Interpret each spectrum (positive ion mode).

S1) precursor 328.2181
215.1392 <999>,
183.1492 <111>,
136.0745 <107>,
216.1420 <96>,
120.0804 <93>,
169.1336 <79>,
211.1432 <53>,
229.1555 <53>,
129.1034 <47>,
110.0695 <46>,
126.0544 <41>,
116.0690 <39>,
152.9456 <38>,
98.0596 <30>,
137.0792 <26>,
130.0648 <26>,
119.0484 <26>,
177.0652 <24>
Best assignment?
[M+H]+ of C16H29N3O4; a weak lead is Ile-Pro-Val, CCC(C)C(N)C(=O)N1CCCC1C(=O)NC(C(=O)O)C(C)C or something close to it. (p = 0.51). tR 4.1 min.
Candidates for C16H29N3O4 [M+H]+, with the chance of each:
  31% Ile-Pro-Val, CCC(C)C(N)C(=O)N1CCCC1C(=O)NC(C(=O)O)C(C)C
  6% Leu-Pro-Val, CC(C)CC(N)C(=O)N1CCCC1C(=O)NC(C(=O)O)C(C)C
  4% Diprotin B, CC(C)CC(NC(=O)C1CCCN1C(=O)C(N)C(C)C)C(=O)O
  59% none of these
Fragment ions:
  110.0695 C5H8N3+
  120.0804 C8H10N+
  126.0544 C6H8NO2+
  129.1034 C6H13N2O+
  136.0745 C8H10NO+
  169.1336 C9H17N2O+
  183.1492 C10H19N2O+
  211.1432 C11H19N2O2+
  215.1392 C10H19N2O3+

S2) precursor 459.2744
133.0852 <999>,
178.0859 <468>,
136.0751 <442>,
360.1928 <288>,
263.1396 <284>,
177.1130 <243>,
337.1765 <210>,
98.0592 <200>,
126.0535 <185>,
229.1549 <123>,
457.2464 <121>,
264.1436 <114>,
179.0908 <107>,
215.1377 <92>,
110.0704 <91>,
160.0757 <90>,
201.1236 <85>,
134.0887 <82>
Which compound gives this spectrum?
Tentatively decaethylene glycol, OCCOCCOCCOCCOCCOCCOCCOCCOCCOCCO (C20H42O11, [M+H]+). Much of the strong signal is not assigned to this ion. tR 4.6 min.

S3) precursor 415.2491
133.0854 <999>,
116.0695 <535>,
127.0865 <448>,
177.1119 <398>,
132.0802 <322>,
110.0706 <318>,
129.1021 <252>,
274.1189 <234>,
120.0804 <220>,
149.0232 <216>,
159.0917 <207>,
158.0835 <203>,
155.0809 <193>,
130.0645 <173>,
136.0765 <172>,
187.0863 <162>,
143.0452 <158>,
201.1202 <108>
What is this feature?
Low-mass fragments fit 116.0695 C5H10NO2+. tR 4.4 min.

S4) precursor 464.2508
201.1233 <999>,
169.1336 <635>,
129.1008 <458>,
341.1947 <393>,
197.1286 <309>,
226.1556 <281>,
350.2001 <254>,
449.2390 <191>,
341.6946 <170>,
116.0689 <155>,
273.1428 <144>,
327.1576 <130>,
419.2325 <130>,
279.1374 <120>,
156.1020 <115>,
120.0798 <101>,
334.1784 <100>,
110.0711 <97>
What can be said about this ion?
Ranked ion formulas (unconfirmed): C27H34N3O4+ (96% of fragment height). Precursor loses CH3NO to 419.2325. Low-mass fragments fit 116.0689 C5H10NO2+. tR 4.7 min.

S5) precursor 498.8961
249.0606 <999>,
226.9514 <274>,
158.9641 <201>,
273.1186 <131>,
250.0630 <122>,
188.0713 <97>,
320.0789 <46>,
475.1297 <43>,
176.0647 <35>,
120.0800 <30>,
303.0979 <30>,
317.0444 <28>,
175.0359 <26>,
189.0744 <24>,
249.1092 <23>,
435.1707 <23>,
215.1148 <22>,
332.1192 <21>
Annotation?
Likely inorganic or metal-containing ion. A better scan would help confirm this. (p = 0.60). tR 1.6 min.

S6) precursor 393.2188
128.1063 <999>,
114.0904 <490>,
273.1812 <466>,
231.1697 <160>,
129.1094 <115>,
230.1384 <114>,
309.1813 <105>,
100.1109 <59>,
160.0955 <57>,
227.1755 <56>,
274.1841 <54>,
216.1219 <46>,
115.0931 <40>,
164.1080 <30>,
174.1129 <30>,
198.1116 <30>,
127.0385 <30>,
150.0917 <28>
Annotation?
Tentative composition C17H33N2O8+. (p = 0.55). tR 4.7 min.
Fragment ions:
  100.1109 C6H14N+
  114.0904 C6H12NO+
  128.1063 C7H14NO+
  160.0955 C7H14NO3+
  216.1219 C10H18NO4+
  227.1755 C12H23N2O2+
  230.1384 C11H20NO4+
  231.1697 C11H23N2O3+
  273.1812 C13H25N2O4+

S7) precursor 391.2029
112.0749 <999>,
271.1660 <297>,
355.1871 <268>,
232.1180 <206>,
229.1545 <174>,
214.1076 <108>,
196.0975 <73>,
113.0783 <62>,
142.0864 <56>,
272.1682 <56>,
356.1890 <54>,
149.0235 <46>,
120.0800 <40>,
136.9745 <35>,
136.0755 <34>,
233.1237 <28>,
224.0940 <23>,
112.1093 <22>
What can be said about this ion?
Likely formula C17H30N2O8 ([M+H]+, ion C17H31N2O8+). Class: Carboxylic acids and derivatives. (p = 0.89). tR 4.4 min.
Fragment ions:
  112.0749 C6H10NO+
  142.0864 C7H12NO2+
  149.0235 C8H5O3+
  196.0975 C10H14NO3+
  214.1076 C10H16NO4+
  229.1545 C11H21N2O3+
  271.1660 C13H23N2O4+
  355.1871 C17H27N2O6+

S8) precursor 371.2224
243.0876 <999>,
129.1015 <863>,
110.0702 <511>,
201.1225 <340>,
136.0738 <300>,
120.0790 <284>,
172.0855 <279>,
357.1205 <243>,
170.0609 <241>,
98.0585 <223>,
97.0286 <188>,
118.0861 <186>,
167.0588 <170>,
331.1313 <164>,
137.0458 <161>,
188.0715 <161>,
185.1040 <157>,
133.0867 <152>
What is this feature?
Low-mass fragments fit 118.0861 C5H12NO2+. tR 4.2 min.

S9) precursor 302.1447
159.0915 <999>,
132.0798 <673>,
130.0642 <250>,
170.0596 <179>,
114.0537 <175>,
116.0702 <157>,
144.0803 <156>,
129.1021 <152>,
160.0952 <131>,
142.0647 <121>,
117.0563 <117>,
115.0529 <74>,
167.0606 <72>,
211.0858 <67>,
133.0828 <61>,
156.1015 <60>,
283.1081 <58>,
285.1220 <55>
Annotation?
[M+H]+ of C16H19N3O3; probably trp-pro, NC(Cc1c[nH]c2ccccc12)C(=O)N1CCCC1C(=O)O or a near isomer. (p = 0.80). tR 4.2 min.
Candidates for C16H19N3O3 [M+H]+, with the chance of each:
  80% trp-pro, NC(Cc1c[nH]c2ccccc12)C(=O)N1CCCC1C(=O)O
  20% none of these
Fragment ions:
  114.0537 C5H8NO2+
  115.0529 C9H7+
  116.0702 C5H10NO2+
  129.1021 C6H13N2O+
  130.0642 C9H8N+
  132.0798 C9H10N+
  142.0647 C10H8N+
  156.1015 C8H14NO2+
  159.0915 C10H11N2+
  167.0606 C11H7N2+
  170.0596 C11H8NO+
  211.0858 C13H11N2O+
  285.1220 C16H17N2O3+

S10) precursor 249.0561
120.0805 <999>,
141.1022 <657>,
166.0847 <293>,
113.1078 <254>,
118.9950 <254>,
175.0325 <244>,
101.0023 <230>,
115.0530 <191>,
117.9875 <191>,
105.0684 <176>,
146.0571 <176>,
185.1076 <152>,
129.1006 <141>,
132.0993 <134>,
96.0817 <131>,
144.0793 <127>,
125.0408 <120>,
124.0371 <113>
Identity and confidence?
Low-mass fragments fit 113.1078 C6H13N2+, 96.0817 C6H10N+. tR 1.6 min.

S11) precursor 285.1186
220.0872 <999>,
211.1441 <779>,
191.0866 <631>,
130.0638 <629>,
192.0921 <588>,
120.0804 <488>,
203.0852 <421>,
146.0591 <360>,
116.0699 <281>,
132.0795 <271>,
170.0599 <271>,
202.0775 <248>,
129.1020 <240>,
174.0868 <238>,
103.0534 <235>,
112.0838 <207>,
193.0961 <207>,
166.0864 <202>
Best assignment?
Low-mass fragments fit 116.0699 C5H10NO2+. tR 4.2 min.

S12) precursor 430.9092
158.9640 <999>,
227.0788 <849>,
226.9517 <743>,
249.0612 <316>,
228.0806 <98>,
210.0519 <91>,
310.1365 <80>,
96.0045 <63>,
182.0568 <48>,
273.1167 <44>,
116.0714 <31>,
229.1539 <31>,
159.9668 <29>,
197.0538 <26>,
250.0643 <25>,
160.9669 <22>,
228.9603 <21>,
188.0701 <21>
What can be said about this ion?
Likely inorganic or metal-containing ion. A better scan would help confirm this. (p = 0.74). tR 1.5 min.

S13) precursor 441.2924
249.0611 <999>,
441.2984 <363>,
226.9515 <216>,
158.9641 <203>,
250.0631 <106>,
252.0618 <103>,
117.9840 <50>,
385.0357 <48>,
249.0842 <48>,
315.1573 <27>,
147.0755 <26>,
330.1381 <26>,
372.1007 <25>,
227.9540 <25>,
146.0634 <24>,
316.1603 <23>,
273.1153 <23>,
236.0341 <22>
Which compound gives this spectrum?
Tentative composition C26H42NaO4+. This spectrum alone may not be enough to confirm it. Much of the strong signal is not assigned to this ion. tR 1.6 min.

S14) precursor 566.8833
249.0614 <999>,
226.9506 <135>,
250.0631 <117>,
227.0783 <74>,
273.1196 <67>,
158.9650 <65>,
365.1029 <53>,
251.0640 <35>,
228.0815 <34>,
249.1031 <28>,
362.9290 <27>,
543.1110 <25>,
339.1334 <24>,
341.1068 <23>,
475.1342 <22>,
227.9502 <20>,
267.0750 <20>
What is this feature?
Likely salt cluster ion: C8O8F12Na5+. A better scan would help confirm this. (p = 0.82). tR 1.6 min.

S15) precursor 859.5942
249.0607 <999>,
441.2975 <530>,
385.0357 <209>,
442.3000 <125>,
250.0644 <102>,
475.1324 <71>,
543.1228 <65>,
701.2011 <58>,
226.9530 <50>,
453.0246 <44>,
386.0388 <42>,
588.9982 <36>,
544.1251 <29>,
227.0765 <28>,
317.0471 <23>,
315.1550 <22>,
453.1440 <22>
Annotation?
Tentative composition C52H84NaO8+. A better scan would help confirm this. (p = 0.83). tR 1.6 min.
Candidates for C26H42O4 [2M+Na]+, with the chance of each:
  18% Diisononyl phthalate, CC(C)CCCCCCOC(=O)c1ccccc1C(=O)OCCCCCCC(C)C
  7% bis(2,4-dimethylheptyl) benzene-1,2-dicarboxylate, CCCC(C)CC(C)COC(=O)c1ccccc1C(=O)OCC(C)CC(C)CCC
  6% Bis(3,5,5-trimethylhexyl) phthalate, CC(CCOC(=O)c1ccccc1C(=O)OCCC(C)CC(C)(C)C)CC(C)(C)C
  4% Dinonyl phthalate, CCCCCCCCCOC(=O)c1ccccc1C(=O)OCCCCCCCCC
  3% bis(2,6-dimethylheptyl) benzene-1,2-dicarboxylate, CC(C)CCCC(C)COC(=O)c1ccccc1C(=O)OCC(C)CCCC(C)C
  62% none of these
Fragment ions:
  249.0607 C9H13O8+

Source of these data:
Sample origin: Photorhabdus or Xenorhabdus
Acquired on: impact
Preparation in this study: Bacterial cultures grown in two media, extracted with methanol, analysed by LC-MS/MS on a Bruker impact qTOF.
Method: Bruker impact qTOF LC-MS/MS
Material: bacterial culture extract
Extract: methanol
Title: PhotoXeno Thai screen
Repository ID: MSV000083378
